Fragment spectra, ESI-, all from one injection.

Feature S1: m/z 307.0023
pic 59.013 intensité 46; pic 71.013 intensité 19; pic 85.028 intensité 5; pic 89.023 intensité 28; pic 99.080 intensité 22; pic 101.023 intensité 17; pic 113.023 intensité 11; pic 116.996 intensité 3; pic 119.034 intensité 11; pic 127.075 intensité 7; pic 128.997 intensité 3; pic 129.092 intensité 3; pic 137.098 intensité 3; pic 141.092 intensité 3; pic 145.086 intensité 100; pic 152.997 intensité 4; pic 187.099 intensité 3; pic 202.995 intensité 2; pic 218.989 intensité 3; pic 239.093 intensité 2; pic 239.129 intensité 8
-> Unassigned. The spectrum may be mixed. It comes off at 5.7 min. Energy setting: 40.

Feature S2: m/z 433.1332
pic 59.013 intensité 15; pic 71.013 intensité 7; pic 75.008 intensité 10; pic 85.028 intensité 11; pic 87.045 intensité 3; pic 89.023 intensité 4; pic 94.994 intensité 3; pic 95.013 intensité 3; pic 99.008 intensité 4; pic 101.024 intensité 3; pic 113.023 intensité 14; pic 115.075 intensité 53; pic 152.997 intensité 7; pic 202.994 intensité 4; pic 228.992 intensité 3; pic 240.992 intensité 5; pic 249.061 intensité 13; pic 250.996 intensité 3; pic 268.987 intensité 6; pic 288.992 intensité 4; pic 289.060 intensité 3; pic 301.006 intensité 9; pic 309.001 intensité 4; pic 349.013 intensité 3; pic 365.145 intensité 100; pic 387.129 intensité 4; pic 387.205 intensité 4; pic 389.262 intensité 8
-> Ion formula probably C16H26NaO12-. Another ion of the same compound would help confirm this. The spectrum may be mixed. It comes off at 5.7 min. Energy setting: 40.

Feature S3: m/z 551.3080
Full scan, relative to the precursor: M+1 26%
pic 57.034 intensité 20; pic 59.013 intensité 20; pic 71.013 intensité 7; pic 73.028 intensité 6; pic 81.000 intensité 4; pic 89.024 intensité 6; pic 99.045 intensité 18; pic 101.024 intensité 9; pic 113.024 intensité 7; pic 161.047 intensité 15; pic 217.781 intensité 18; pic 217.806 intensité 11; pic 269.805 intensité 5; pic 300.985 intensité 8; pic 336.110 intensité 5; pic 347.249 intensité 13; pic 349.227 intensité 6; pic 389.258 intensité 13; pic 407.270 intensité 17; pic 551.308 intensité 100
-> No confident match or formula. It comes off at 5.7 min. Energy setting: 40.

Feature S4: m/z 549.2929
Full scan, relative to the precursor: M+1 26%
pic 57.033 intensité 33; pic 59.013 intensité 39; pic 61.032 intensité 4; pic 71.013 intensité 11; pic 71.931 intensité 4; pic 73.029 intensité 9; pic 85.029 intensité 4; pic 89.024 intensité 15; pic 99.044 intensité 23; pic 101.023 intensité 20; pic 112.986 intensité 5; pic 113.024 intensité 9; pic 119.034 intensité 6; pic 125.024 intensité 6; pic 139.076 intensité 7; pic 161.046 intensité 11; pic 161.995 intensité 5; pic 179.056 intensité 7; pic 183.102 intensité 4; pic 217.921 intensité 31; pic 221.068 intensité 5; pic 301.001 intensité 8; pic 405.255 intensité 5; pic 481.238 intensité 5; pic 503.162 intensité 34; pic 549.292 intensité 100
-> No confident match or formula. It comes off at 5.7 min. Energy setting: 40.

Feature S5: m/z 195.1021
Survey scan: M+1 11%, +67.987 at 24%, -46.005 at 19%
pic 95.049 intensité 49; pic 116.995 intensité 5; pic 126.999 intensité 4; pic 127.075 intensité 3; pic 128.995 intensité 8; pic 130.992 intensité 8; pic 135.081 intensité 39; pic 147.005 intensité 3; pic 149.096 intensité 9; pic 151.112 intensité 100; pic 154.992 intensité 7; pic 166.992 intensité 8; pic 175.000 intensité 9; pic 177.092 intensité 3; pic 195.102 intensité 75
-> Ion formula probably C11H15O3-. It comes off at 5.7 min. Energy setting: 40.
Annotated peaks: 95.049 C6H7O- | 135.081 C9H11O- | 149.096 C10H13O- | 151.112 C10H15O- | 195.102 precursor

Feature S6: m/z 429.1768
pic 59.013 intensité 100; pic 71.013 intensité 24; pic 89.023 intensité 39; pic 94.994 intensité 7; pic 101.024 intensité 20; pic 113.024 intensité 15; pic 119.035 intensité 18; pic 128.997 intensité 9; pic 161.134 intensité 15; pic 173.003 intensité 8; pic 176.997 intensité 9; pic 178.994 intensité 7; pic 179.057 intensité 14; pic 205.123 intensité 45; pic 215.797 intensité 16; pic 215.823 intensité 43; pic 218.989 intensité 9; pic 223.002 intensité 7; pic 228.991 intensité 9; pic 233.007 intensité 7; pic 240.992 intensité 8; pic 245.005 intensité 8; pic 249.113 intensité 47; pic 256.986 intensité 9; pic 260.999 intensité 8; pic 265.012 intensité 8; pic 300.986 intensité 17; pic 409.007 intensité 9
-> Ion formula probably C20H29O10-. This scan alone may not settle the call. The spectrum may be mixed. It comes off at 5.7 min. Energy setting: 40.
Annotated peaks: 59.013 C2H3O2- | 71.013 C3H3O2- | 89.023 C3H5O3- | 101.024 C4H5O3- | 113.024 C5H5O3- | 119.035 C4H7O4-

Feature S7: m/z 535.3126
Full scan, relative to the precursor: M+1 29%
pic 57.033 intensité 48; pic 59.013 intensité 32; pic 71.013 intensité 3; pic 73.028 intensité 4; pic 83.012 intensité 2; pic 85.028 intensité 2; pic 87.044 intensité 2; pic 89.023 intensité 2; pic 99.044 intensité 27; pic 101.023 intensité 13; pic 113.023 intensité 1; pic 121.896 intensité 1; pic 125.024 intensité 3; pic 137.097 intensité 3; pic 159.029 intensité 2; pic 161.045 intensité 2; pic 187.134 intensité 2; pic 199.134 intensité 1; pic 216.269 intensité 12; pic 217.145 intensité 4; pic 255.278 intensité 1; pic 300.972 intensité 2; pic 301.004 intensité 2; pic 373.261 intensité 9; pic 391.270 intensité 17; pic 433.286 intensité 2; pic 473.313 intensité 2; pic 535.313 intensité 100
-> No annotation. It comes off at 5.7 min. Energy setting: 40.

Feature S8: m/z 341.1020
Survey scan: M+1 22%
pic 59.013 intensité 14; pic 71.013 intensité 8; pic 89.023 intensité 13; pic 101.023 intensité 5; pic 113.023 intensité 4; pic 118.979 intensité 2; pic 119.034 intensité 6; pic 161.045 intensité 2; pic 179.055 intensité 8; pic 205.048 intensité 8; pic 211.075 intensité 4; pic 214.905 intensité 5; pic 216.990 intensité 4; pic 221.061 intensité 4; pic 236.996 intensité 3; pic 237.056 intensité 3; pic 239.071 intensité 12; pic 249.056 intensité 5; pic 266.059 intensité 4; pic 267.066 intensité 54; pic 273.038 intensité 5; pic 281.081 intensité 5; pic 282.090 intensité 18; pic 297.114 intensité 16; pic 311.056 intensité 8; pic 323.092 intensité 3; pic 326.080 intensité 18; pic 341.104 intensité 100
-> Neutral losses: C5H8 to 273.038. It comes off at 5.7 min. Energy setting: 40.

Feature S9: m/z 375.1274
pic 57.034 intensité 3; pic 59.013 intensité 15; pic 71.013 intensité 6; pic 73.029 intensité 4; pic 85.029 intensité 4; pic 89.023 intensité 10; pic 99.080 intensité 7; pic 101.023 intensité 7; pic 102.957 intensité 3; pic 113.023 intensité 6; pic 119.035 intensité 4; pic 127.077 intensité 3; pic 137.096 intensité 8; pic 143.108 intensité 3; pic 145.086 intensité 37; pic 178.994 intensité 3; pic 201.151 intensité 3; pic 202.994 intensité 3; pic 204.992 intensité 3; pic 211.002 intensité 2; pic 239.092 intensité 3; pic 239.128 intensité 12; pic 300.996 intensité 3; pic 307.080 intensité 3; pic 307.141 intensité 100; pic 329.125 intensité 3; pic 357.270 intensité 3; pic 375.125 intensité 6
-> Ion formula probably C14H24NaO10-. Another ion of the same compound would help confirm this. The spectrum may be mixed. It comes off at 5.7 min. Energy setting: 40.

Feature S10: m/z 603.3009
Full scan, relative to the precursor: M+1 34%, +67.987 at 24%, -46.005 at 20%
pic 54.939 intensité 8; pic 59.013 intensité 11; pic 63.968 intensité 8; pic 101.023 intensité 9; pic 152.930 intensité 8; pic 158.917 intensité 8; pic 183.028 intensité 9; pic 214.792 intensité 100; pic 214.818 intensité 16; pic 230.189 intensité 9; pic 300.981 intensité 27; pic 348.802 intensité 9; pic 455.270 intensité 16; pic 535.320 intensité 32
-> Unknown. It comes off at 5.7 min. Energy setting: 40.

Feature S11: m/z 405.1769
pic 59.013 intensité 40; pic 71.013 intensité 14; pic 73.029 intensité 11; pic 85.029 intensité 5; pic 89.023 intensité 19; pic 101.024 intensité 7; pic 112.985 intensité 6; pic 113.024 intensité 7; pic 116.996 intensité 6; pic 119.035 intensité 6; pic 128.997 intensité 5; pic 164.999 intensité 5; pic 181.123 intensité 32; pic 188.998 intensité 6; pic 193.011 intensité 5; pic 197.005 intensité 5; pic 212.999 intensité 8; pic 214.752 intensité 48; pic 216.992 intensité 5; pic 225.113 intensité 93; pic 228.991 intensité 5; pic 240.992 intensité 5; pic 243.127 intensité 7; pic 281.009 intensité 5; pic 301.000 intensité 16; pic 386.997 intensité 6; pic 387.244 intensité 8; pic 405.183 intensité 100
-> Neutral losses: C6H12O6 to 225.113. The spectrum may be mixed. It comes off at 5.7 min. Energy setting: 40.

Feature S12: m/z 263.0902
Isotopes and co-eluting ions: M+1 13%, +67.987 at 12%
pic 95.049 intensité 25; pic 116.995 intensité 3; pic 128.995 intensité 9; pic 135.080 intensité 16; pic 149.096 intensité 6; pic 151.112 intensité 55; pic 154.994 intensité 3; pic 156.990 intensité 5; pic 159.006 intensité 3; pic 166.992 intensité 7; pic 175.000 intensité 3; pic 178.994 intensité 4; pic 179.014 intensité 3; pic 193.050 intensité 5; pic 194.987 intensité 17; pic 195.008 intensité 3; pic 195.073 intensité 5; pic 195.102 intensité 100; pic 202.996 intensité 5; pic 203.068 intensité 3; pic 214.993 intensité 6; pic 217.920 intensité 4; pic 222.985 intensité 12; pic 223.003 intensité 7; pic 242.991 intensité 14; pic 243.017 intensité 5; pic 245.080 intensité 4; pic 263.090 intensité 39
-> Ion formula probably C14H15O5-. It comes off at 5.7 min. Energy setting: 40.
Annotated peaks: 95.049 C6H7O- | 135.080 C9H11O- | 149.096 C10H13O- | 193.050 C10H9O4- | 263.090 precursor

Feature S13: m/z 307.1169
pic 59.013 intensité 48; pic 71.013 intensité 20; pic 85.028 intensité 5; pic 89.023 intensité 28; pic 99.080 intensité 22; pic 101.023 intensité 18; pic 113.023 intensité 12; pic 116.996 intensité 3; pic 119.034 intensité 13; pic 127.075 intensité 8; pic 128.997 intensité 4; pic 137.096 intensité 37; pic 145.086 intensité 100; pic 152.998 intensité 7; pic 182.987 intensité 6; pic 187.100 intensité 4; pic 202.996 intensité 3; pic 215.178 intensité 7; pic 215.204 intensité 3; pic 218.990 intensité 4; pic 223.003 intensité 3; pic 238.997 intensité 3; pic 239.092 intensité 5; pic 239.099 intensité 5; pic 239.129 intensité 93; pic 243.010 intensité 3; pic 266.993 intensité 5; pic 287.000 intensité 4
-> C14H20NaO6-; most likely C13H20O4 as [M-H+HCOONa]-. No structure assigned. Another ion of the same compound would help confirm this. The spectrum may be mixed. It comes off at 5.7 min. Energy setting: 40.
Annotated peaks: 59.013 C2H3O2- | 71.013 C3H3O2- | 85.028 C4H5O2- | 89.023 C3H5O3- | 99.080 C6H11O- | 101.023 C4H5O3- | 113.023 C5H5O3- | 119.034 C4H7O4- | 127.075 C7H11O2- | 137.096 C9H13O- | 145.086 C7H13O3-

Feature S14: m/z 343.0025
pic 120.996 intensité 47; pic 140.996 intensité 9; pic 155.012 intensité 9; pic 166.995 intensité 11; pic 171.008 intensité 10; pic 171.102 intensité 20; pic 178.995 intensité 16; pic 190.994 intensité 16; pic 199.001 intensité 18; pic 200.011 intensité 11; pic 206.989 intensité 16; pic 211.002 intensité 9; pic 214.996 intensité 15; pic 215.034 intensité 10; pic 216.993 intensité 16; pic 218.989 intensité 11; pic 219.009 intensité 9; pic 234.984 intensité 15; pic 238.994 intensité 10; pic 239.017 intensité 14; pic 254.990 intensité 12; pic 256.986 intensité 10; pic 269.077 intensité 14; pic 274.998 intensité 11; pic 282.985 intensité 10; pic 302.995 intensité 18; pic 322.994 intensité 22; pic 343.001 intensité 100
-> Neutral losses: HF to 322.994. The spectrum may be mixed. It comes off at 5.7 min. Energy setting: 40.

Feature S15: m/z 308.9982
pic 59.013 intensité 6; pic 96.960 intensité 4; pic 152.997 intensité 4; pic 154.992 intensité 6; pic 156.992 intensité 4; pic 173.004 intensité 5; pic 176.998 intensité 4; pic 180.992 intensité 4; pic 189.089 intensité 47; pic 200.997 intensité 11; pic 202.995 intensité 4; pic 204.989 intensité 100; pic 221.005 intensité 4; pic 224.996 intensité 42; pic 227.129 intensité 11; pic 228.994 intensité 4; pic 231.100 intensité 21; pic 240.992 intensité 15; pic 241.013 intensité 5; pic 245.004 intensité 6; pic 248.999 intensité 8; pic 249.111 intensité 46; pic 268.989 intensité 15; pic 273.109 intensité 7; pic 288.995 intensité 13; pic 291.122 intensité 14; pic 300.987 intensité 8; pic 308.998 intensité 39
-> Composition C12H3F6O3-; not identified further. This scan alone may not settle the call. The spectrum may be mixed. It comes off at 5.7 min. Energy setting: 40.

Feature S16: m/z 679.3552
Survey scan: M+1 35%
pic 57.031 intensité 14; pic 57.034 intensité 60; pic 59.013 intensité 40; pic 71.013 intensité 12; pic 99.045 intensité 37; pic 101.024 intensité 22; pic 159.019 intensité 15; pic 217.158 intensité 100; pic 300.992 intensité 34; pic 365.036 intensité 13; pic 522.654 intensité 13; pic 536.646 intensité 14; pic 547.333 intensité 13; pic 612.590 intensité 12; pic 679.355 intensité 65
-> Unassigned. It comes off at 5.7 min. Energy setting: 40.

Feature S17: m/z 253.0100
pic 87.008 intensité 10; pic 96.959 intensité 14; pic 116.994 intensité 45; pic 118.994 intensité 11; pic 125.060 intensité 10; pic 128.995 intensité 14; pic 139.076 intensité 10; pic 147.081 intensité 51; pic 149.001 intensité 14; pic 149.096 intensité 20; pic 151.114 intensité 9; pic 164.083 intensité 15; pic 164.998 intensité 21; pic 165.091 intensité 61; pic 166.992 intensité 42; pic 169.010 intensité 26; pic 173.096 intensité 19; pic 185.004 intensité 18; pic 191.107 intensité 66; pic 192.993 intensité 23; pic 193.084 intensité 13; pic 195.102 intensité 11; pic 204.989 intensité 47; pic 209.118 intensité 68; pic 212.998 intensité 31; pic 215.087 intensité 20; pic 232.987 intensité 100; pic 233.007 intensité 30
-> No annotation. The spectrum may be mixed. It comes off at 5.7 min. Energy setting: 40.

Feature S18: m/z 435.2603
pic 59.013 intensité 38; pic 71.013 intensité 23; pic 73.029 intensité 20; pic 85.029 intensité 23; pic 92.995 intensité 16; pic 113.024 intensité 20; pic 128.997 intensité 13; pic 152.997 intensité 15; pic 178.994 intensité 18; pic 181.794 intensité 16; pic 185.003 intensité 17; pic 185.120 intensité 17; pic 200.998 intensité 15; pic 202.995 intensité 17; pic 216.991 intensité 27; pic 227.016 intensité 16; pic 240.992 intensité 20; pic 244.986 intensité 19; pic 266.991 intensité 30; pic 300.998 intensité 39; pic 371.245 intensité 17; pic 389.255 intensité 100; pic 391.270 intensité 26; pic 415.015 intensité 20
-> No annotation. The spectrum may be mixed. It comes off at 5.7 min. Energy setting: 40.

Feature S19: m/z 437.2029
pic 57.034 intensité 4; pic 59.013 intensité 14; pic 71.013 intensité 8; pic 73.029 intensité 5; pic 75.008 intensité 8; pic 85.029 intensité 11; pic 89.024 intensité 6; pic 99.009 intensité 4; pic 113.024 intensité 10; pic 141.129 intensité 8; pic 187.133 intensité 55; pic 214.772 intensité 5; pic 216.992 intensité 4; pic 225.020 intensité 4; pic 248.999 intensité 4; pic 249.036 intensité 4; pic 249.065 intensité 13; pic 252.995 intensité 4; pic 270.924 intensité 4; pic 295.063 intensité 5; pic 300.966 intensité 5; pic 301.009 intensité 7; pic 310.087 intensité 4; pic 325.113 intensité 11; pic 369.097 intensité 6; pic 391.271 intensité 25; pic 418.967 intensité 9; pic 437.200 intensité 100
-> Ion formula probably C19H33O11-. The spectrum may be mixed. It comes off at 5.8 min. Energy setting: 40.
Annotated peaks: 57.034 C3H5O- | 59.013 C2H3O2- | 71.013 C3H3O2- | 73.029 C3H5O2- | 75.008 C2H3O3- | 85.029 C4H5O2- | 89.024 C3H5O3- | 99.009 C4H3O3- | 113.024 C5H5O3- | 187.133 C10H19O3- | 325.113 C12H21O10- | 437.200 precursor

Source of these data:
Source: Triticum aestivum
Instrument: Thermo Q Exactive HF-X Orbitrap
Material: grain
Extract: 80% methanol
Strain: Zhengmai 7698
Method: negative polarity, C18
Sample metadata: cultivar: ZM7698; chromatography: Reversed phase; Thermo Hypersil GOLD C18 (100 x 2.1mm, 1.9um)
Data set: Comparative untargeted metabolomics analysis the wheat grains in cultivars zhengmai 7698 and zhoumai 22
